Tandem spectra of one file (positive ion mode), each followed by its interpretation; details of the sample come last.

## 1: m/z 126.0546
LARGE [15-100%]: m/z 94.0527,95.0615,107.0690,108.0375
Ion formula probably C6H8NO2+. Some main peaks are unassigned, so the spectrum may be mixed. Observed at 119 s.

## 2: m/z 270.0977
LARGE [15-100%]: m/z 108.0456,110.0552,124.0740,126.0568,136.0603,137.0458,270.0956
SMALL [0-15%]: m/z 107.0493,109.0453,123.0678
Mass differences fit C6H10O5 to 108.0456. Observed at 120 s.

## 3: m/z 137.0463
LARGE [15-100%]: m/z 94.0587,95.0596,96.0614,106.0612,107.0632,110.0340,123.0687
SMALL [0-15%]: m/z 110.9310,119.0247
Tentatively Allopurinol, Oc1ncnc2n[nH]cc12 (C5H4N4O, [M+H]+). Some main peaks are unassigned, so the spectrum may be mixed. Observed at 122 s.

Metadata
Organism or sample type: Bacteria (unidentified marine isolate)
MS platform: micrOTOF-Q II
Preparation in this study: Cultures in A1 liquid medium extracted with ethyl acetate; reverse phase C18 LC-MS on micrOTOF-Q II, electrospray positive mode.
Material: bacterial culture extract
Medium: A1 liquid medium
Insecticidal activity class: B
Method: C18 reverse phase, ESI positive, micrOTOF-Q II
Extract: ethyl acetate
Project: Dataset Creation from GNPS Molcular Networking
Tags: Marine, Bacteria
